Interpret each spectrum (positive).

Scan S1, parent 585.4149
95.0855 56 C7H11+
119.0858 41 C9H11+
121.1010 71 C9H13+
133.1004 55
135.1179 43 C10H15+
145.0500 386 C6H9O4+
161.1316 79
175.1491 111 C13H19+
177.1641 91 C13H21+
187.1508 47
189.1639 78 C14H21+
191.1791 54 C14H23+
201.1641 51 C15H21+
203.1810 84 C15H23+
205.1581 55
205.1974 78
207.1756 74 C14H23O+
217.1956 261 C16H25+
229.1950 53 C17H25+
231.2118 41 C17H27+
313.2558 43
405.3496 87
423.3629 645 C30H47O+
424.3635 166
441.3734 999 C30H49O2+
442.3774 274
443.3794 47
585.4133 194 C36H57O6+ (precursor)
Result: Ion formula probably C36H57O6+. Retention 9.3 min.

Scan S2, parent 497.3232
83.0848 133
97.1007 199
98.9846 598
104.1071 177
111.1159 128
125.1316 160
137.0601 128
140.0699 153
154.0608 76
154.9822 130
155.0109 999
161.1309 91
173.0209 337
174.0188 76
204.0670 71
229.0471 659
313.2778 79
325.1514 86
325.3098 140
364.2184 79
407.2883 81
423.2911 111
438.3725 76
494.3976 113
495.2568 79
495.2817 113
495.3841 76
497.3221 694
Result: Small ions: 154.0608 C6H8N3O2+, 104.1071 C5H14NO+, 97.1007 C7H13+. No confident formula. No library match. Retention 9.3 min.

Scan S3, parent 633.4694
112.0872 13
175.1565 15
216.0642 19
319.2263 96
320.0648 18
320.2241 13
320.2522 15
335.1792 15
337.1799 20
337.2346 581 C18H34NaO4+
338.2371 54
339.2388 17
377.2650 12
500.2928 13
533.8527 12
566.8405 15
623.3956 14
630.4492 39
631.4490 28
633.4680 999 C36H66NaO7+ (precursor)
Result: Ion formula probably C36H66NaO7+. Retention 9.3 min.
Possible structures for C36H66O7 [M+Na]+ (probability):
  CCCCCC=CCC(O)C(O)CCCCCCCC(=O)OC(CCCCCCCC(=O)O)C(O)CC=CCCCCC (in silico): 0.06
  CCCCCC=CCC(O)C(O)CCCCCCCC(=O)OC(CC=CCCCCC)C(O)CCCCCCCC(=O)O (in silico): 0.03
  CCCCCCC(O)CC=CCCCCCCC(O)C(=O)OC(CCCCCCC=CCC(O)CCCCCC)C(=O)O (in silico): 0.03
  none of these: 0.88

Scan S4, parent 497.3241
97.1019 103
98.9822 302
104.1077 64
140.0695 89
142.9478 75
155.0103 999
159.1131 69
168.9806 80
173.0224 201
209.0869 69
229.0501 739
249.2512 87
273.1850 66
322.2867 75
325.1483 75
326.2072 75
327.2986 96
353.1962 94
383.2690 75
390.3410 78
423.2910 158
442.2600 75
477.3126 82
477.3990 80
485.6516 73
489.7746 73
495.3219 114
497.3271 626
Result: Probably LPG O-18:1, C24H49O8P, as [M+H]+. Retention 9.3 min.

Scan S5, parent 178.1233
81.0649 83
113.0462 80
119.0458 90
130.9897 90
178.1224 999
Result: Ion formula probably C11H16NO+. A better scan would help confirm this. Retention 9.3 min.

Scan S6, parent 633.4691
145.0515 41
147.1134 30
159.1149 25
165.0884 25
179.0920 27
235.1049 32
237.1462 32
305.1316 27
326.2300 33
337.2343 800 C18H34NaO4+
338.2379 110
339.2384 36
357.6646 32
369.2748 25
419.3403 32
498.3436 35
519.3473 25
522.5162 27
584.3903 27
587.3580 28
613.3804 43
615.3368 27
615.3975 30
629.4369 39
630.4349 38
631.2197 26
631.4373 51
633.4705 999 C36H66NaO7+ (precursor)
Result: Ion formula probably C36H66NaO7+. Retention 9.4 min.

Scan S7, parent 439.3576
95.0825 46
109.1032 42
121.1008 43 C9H13+
123.1196 47
135.1187 47
145.0996 50
147.1191 55
149.1312 49
161.1347 83
187.1521 39
189.1635 98 C14H21+
190.1680 49
191.1802 386 C14H23+
203.1790 340 C15H23+
204.1848 76
205.1934 107
215.1769 49
217.1947 39 C16H25+
231.2133 55
235.1699 68 C15H23O2+
236.1737 47
247.1707 54 C16H23O2+
249.1862 242 C16H25O2+
250.1874 44
393.2307 49
393.3376 47
423.3630 49
439.3559 999 C30H47O2+ (precursor)
Result: Ion formula C30H47O2+; adduct and structure open. A better scan would help confirm this. Retention 9.4 min.
Possible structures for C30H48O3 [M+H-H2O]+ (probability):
  Oleanolic acid, CC1(C)CCC2(C(=O)O)CCC3(C)C(=CCC4C5(C)CCC(O)C(C)(C)C5CCC43C)C2C1: 0.11
  Ursolic acid, CC1CCC2(C(=O)O)CCC3(C)C(=CCC4C5(C)CCC(O)C(C)(C)C5CCC43C)C2C1C: 0.10
  CC(C)C1CCC2C3=CCC4C5(C)CCC(O)C(C)(C)C5CCC4(C)C3(C)CCC21C(=O)O: 0.06
  Ursolic acid (Malol), CC1CC(C(=O)O)C2CCC3(C)C(=CCC4C5(C)CCC(O)C(C)(C)C5CCC43C)C2C1C: 0.05
  Maprounic acid b805169k075, CC1CCC2(C)CCC3(C)C(=CCC4C5(C)CCC(O)C(C)(C)C5CCC43C)C2C1C(=O)O: 0.05
  none of these: 0.63

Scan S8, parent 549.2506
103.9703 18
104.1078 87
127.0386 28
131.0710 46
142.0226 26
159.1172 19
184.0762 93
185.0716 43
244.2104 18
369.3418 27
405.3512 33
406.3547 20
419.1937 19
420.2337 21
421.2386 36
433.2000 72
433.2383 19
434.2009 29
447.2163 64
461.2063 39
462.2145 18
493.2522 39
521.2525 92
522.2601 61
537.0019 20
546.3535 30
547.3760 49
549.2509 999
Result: Small ions: 159.1172 C12H15+, 131.0710 C6H11O3+, 104.1078 C5H14NO+. No confident formula. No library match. Retention 9.4 min.

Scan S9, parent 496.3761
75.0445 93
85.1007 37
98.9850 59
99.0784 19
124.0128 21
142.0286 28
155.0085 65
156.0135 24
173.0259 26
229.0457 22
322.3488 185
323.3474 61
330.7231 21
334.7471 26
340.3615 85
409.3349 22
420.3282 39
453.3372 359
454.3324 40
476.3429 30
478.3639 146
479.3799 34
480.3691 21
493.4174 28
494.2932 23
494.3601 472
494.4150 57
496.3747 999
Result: Ion formula C25H55NO6P+; adduct and structure open. Retention 9.5 min.

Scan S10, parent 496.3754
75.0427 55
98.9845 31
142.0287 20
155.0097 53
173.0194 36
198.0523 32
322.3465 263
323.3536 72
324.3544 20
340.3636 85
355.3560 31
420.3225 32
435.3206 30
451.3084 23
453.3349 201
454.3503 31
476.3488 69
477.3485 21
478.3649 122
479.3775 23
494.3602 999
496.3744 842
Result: Ion formula C25H55NO6P+; adduct and structure open. Retention 9.5 min.

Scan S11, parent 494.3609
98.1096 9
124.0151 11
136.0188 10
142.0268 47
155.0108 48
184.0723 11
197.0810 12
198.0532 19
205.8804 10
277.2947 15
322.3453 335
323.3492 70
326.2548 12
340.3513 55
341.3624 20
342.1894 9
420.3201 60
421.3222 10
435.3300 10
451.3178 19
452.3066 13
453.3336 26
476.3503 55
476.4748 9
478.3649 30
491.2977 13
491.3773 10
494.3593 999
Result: Ion formula C25H53NO6P+; adduct and structure open. Retention 9.5 min.

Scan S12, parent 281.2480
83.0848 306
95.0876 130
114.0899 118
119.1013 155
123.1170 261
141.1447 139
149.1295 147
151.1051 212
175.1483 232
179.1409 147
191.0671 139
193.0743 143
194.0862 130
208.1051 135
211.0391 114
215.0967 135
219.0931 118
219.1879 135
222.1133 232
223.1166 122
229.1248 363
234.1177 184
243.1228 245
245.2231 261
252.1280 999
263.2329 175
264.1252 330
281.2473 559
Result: Ion formula probably C18H33O2+. Some main peaks are unassigned, so the spectrum may be mixed. Retention 9.6 min.

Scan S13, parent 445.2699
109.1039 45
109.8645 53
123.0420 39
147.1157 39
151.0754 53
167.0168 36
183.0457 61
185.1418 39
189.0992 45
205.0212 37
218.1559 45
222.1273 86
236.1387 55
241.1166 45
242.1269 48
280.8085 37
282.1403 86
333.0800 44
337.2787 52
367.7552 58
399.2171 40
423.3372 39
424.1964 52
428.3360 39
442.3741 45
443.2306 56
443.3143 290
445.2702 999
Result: Ion formula probably C21H43NaO6P+. This ion alone may not settle the call. Retention 9.6 min.

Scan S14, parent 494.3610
84.0808 17
97.1015 27 C7H13+
98.9850 15
124.9993 19 C2H6O4P+
155.0116 77 C3H8O5P+
162.0548 18 C9H8NO2+
173.0214 23 C3H10O6P+
229.0483 16
267.9589 17
274.8080 16
284.2768 15
322.3477 423 C22H44N+
323.3503 114
331.2461 16
340.3572 72 C22H46NO+
341.3640 44
357.2789 16
420.3299 25
421.3266 30
427.2475 17
451.3200 31 C23H48O6P+ (loss of C2H5N)
453.2843 16
453.3312 70
476.3499 44 C25H51NO5P+ (loss of H2O)
478.3653 68
479.3754 18
492.3882 22
494.3603 999 C25H53NO6P+ (precursor)
Result: Probably LPE O-20:1, C25H52NO6P, as [M+H]+. Retention 9.6 min.

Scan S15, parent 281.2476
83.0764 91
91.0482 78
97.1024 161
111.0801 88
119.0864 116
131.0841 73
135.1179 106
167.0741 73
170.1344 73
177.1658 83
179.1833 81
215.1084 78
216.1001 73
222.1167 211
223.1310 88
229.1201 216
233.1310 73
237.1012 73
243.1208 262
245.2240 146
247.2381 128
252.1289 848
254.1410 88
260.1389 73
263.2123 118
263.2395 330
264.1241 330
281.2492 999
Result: Ion formula probably C18H33O2+. Some main peaks are unassigned, so the spectrum may be mixed. Retention 9.6 min.

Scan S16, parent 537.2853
142.0258 31 C4H4N3O3+
392.1982 10 C23H26N3O3+
393.2070 20 C26H25N4+
407.2231 34 C27H27N4+
408.2236 15
421.2364 38 C25H31N3O3+•
422.2450 50 C25H32N3O3+
435.2197 24 C28H27N4O+
435.2539 16 C29H31N4+
436.2603 28
437.2675 43
438.2699 29 C30H34N2O+•
449.2340 15 C29H29N4O+ (loss of C4H8O2)
450.2410 15 C29H30N4O+•
463.2444 10
464.2592 11 C32H34NO2+ (loss of CH3N3O)
465.2975 10
493.2249 10 C30H29N4O3+ (loss of C3H8)
494.2678 12
507.2393 11 C31H31N4O3+ (loss of C2H6)
508.2549 15
509.2911 108 C32H37N4O2+ (loss of CO)
510.2922 36
521.2526 17
522.2613 33 C32H34N4O3+•
523.2706 19 C32H35N4O3+ (loss of CH2)
535.3005 97
537.2863 999 C33H37N4O3+ (precursor)
Result: Ion C33H37N4O3+, likely [M+H]+ of C33H36N4O3; structure open. Class: Tetrapyrroles and derivatives. Retention 9.6 min.

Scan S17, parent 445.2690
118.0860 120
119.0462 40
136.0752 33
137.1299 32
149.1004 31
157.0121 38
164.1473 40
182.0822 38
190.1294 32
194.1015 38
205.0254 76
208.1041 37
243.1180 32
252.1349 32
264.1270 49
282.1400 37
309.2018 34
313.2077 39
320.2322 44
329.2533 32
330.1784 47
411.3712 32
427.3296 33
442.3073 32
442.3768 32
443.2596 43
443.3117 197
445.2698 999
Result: Ion formula probably C21H43NaO6P+. This ion alone may not settle the call. Retention 9.6 min.

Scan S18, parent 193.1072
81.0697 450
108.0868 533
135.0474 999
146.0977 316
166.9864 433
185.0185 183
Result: No confident formula. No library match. Retention 9.6 min.

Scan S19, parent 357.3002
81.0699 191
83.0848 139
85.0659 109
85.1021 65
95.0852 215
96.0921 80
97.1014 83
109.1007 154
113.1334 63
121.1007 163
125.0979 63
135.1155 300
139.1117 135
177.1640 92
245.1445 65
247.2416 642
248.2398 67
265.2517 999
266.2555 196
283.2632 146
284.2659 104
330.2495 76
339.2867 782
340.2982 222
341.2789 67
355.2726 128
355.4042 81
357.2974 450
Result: Ion formula C21H41O4+; adduct and structure open. Retention 9.7 min.

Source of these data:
Organism: Mus musculus
MS platform: maXis
Preparation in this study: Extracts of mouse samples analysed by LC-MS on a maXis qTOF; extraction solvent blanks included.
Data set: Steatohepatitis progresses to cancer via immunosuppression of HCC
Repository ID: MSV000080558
